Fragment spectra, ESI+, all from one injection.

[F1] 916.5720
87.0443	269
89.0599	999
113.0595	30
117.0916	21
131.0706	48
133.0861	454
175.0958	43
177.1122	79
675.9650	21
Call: Likely OCCOCCOCCOCCOCCOCCOCCOCCOCCOCCOCCOCCOCCOCCOCCOCCOCCOCCOCCOCCO (C40H82O21, [M+NH4]+). Class: Organooxygen compounds. RT 3.3 min.
Ranked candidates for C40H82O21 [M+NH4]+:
OCCOCCOCCOCCOCCOCCOCCOCCOCCOCCOCCOCCOCCOCCOCCOCCOCCOCCOCCOCCO 77%
other 23%

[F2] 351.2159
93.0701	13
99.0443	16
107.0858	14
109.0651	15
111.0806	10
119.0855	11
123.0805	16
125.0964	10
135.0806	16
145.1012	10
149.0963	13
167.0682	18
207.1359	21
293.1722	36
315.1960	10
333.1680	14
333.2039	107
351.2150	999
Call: Ion C18H32NaO5+, likely [M+Na]+ of C18H32O5; structure open. A better scan would help confirm this. RT 3.3 min.

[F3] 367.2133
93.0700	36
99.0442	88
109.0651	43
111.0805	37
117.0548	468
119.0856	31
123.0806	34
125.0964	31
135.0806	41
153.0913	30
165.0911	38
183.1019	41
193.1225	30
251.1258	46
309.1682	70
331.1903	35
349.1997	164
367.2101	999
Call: Best ion formula, uncertain: C20H31O6+. A better scan would help confirm this. RT 3.5 min.

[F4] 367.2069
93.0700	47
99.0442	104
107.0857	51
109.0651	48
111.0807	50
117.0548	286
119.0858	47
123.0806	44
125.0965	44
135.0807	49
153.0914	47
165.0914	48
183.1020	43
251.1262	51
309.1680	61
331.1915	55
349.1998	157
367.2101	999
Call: Fragments with one fitting formula: 135.0807 C9H11O+, 117.0548 C5H9O3+, 111.0807 C7H11O+, 107.0857 C8H11+, 99.0442 C5H7O2+. No confident formula. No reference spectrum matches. RT 3.5 min.

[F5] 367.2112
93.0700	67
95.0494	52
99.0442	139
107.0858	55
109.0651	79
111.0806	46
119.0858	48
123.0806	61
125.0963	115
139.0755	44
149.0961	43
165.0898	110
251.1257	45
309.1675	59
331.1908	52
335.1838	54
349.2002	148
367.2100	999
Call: Neutral losses: H2O to 349.2002, CH4O to 335.1838, 2 H2O to 331.1908. Ion formula C20H31O6+; adduct and structure open. A better scan would help confirm this. RT 3.6 min.

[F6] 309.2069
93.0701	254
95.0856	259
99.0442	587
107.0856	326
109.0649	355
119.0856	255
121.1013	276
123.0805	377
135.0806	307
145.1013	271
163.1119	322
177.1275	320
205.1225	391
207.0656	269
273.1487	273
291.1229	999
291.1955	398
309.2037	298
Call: Neutral losses: H2O to 291.1955. Best ion formula, uncertain: C18H29O4+. RT 3.6 min.

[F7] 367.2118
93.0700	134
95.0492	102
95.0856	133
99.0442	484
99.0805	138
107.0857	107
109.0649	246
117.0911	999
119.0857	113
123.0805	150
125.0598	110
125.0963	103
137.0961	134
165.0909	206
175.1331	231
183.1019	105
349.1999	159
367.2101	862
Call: Neutral losses: H2O to 349.1999. Best ion formula, uncertain: C20H31O6+. A better scan would help confirm this. RT 3.7 min.

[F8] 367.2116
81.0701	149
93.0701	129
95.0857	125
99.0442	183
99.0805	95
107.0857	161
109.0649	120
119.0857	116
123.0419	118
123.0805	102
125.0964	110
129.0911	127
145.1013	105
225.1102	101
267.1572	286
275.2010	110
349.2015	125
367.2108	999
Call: Neutral losses: H2O to 349.2015. Ion formula C20H31O6+; adduct and structure open. A better scan would help confirm this. RT 3.8 min.

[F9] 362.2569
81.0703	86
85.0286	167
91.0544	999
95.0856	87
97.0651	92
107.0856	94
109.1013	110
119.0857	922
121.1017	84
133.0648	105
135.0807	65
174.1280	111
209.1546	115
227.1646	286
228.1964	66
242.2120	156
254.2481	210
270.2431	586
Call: Fragments with one fitting formula: 174.1280 C12H16N+, 119.0857 C9H11+, 109.1013 C8H13+, 91.0544 C7H7+, 85.0286 C4H5O2+. Commonly read as 91.0544 (benzyl or tropylium), though other structures fit. No confident formula. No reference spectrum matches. RT 3.8 min.

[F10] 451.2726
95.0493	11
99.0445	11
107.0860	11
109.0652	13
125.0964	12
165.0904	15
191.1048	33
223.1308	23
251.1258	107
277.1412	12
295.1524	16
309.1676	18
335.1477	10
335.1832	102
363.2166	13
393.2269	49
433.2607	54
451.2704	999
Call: Neutral losses: H2O to 433.2607. Fragments with one fitting formula: 125.0964 C8H13O+, 109.0652 C7H9O+, 107.0860 C8H11+, 99.0445 C5H7O2+, 95.0493 C6H7O+. No confident formula. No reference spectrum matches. RT 3.8 min.

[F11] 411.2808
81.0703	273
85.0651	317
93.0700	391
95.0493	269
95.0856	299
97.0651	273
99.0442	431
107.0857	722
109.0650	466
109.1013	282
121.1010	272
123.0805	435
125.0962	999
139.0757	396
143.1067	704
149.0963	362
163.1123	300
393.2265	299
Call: Fragments with one fitting formula: 143.1067 C8H15O2+, 125.0962 C8H13O+, 123.0805 C8H11O+, 109.0650 C7H9O+, 107.0857 C8H11+. No confident formula. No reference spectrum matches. RT 3.8 min.

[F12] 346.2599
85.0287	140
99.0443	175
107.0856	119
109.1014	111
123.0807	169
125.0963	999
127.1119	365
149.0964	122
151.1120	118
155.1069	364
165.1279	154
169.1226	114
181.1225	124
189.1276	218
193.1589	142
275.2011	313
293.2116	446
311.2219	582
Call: Neutral losses: H2O + NH3 to 311.2219. Ion C18H36NO5+, likely [M+NH4]+ of C18H32O5; structure open. RT 3.8 min.

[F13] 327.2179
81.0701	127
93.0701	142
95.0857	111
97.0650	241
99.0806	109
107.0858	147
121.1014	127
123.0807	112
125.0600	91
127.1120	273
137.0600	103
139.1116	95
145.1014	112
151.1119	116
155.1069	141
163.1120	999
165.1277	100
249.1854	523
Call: Ion C18H31O5+, likely [M+H]+ of C18H30O5; structure open. RT 3.9 min.

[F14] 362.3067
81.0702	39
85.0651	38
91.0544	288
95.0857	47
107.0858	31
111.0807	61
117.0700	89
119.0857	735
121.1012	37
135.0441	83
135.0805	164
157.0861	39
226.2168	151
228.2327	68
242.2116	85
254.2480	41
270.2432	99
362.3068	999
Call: Best ion formula, uncertain: C23H40NO2+. RT 4.0 min.

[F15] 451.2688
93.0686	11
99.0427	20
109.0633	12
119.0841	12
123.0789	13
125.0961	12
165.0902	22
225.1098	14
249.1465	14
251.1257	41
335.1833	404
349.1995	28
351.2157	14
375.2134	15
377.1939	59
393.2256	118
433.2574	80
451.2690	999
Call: Neutral losses: H2O to 433.2574. Formula candidates: C23H40NaO7+ 0.32; C24H36N4NaO3+ 0.09. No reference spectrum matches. RT 4.0 min.

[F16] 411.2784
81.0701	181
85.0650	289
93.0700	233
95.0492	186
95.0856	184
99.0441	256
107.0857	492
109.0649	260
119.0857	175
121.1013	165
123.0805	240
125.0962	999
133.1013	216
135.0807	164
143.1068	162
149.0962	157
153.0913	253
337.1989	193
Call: Fragments with one fitting formula: 125.0962 C8H13O+, 109.0649 C7H9O+, 107.0857 C8H11+, 99.0441 C5H7O2+, 85.0650 C5H9O+. No confident formula. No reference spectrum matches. RT 4.0 min.

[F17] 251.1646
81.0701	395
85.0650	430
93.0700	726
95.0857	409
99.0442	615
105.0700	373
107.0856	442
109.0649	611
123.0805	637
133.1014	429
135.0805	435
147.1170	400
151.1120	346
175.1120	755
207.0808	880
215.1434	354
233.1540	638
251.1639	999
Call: Neutral losses: H2O to 233.1540, 2 H2O to 215.1434. Ion formula C15H23O3+; adduct and structure open. RT 4.1 min.

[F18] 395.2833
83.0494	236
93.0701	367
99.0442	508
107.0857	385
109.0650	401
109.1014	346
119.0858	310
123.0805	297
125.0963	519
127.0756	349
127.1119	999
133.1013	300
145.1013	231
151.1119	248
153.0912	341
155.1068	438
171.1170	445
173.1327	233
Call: Fragments with one fitting formula: 171.1170 C13H15+, 155.1068 C9H15O2+, 127.1119 C8H15O+, 125.0963 C8H13O+, 99.0442 C5H7O2+. Formula candidates: C20H43O5S+ 0.32. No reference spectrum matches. RT 4.2 min.

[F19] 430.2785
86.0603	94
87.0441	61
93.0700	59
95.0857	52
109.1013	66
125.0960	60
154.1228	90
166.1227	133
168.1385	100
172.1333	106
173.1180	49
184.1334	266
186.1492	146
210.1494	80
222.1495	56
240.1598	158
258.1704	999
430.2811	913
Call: Fragments with one fitting formula: 168.1385 C10H18NO+, 154.1228 C9H16NO+, 109.1013 C8H13+, 87.0441 C4H7O2+, 86.0603 C4H8NO+. Formula candidates: C20H41NNaO7+ 0.14. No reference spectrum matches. RT 4.2 min.

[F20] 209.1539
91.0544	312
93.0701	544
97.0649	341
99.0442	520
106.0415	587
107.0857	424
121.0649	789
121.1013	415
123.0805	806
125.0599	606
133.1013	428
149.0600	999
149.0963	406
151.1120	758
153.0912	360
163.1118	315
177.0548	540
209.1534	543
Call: Neutral losses: C2H6O to 163.1118, C4H8 to 153.0912. Ion C13H21O2+, likely [M+H]+ of C13H20O2; structure open. RT 4.2 min.

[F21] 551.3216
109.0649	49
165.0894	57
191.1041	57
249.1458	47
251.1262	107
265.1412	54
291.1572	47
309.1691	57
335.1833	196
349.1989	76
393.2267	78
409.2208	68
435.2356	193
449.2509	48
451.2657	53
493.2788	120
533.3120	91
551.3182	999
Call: Neutral losses: H2O to 533.3120. Best ion formula, uncertain: C28H48NaO9+. RT 4.3 min.

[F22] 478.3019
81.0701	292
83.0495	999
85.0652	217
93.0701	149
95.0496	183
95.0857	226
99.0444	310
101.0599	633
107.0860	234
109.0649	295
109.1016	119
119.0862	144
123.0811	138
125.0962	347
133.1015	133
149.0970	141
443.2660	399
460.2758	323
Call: Neutral losses: H2O + NH3 to 443.2660. Best ion formula, uncertain: C23H44NO9+. RT 4.3 min.

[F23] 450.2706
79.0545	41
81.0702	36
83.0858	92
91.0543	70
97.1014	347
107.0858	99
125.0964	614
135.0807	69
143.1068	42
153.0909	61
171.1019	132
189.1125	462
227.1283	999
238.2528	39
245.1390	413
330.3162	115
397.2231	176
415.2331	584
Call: Neutral losses: H2O + NH3 to 415.2331. Best ion formula, uncertain: C21H40NO9+. RT 4.4 min.

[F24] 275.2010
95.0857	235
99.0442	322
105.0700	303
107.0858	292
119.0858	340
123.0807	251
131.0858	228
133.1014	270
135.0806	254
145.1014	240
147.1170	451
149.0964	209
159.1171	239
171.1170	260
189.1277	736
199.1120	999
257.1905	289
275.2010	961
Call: Neutral losses: H2O to 257.1905. Ion formula C18H27O2+; adduct and structure open. RT 4.4 min.

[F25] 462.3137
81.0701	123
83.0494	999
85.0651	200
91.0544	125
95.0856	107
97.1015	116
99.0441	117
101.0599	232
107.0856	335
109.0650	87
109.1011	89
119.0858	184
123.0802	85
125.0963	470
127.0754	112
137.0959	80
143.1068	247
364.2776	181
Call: Fragments with one fitting formula: 143.1068 C8H15O2+, 125.0963 C8H13O+, 107.0856 C8H11+, 101.0599 C5H9O2+, 83.0494 C5H7O+. Formula candidates: C27H45NO3P+ 0.17. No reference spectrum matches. RT 4.4 min.

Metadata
Organism listed for the study: Homo sapiens
Acquired on: Q Exactive
Sample: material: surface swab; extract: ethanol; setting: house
Title: Homechem LCMS data
